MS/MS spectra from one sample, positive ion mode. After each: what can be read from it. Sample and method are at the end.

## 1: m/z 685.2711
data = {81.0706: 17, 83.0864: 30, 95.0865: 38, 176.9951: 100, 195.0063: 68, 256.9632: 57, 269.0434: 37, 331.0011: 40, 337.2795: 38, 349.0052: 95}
Fragments with one fitting formula: 95.0865 C7H11+, 83.0864 C6H11+, 81.0706 C6H9+. Formula: undetermined. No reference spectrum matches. RT = 318 s

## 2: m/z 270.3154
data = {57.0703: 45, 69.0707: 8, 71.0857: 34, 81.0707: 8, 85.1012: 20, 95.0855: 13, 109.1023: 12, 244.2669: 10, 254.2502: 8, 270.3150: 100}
Ion formula C18H40N+; adduct and structure open. Class: Organonitrogen compounds. A better scan would help confirm this. RT = 323 s.
Peak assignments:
  57.0703 C4H9+
  69.0707 C5H9+
  71.0857 C5H11+
  85.1012 C6H13+
  270.3150 C18H40N+ precursor

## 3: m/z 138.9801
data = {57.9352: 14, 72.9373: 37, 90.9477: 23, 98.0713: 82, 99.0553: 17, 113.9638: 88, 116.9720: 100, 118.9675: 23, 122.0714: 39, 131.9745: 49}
Formula: undetermined. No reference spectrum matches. RT = 330 s

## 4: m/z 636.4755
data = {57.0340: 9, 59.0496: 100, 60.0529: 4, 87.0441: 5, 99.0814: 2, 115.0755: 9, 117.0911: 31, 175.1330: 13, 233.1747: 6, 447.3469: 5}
Fragments with one fitting formula: 87.0441 C4H7O2+, 59.0496 C3H7O+, 57.0340 C3H5O+. Ranked ion formulas (unconfirmed): C37H67NO5P+ (score 0.19, explains 91%). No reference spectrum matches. RT = 351 s

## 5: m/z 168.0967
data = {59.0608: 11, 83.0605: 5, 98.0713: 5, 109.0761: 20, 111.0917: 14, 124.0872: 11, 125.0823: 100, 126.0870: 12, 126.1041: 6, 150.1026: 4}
Likely formula C7H10N4O ([M+H]+, ion C7H11N4O+). Class: Organonitrogen compounds. What was isolated is the M+1 isotope of that ion. RT = 464 s

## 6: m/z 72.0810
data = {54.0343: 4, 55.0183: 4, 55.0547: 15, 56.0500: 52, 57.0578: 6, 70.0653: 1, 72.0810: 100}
Likely formula C4H9N ([M+H]+, ion C4H10N+). RT = 465 s.
Peak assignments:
  55.0547 C4H7+ loss of NH3
  56.0500 C3H6N+ loss of CH4
  72.0810 C4H10N+ precursor
Possible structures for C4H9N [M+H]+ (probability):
  Pyrrolidine, C1CCNC1 0.43
  3-Buten-1-amine, C=CCCN 0.08
  cyclopropyl(methanidyl)azanium, [CH2-][NH2+]C1CC1 0.03
  something else 0.46

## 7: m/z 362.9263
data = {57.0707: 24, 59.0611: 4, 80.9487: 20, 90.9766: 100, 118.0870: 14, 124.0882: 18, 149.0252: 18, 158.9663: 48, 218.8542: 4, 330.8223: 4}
Likely inorganic or metal-containing ion. RT = 467 s

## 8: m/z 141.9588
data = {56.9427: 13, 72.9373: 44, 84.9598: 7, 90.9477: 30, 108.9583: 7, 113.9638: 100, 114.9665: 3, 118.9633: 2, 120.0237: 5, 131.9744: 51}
Likely inorganic or metal-containing ion. RT = 540 s

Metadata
Instrument: Q-Exactive
Run type: blank
Title: Mouse Fecal Metabolites
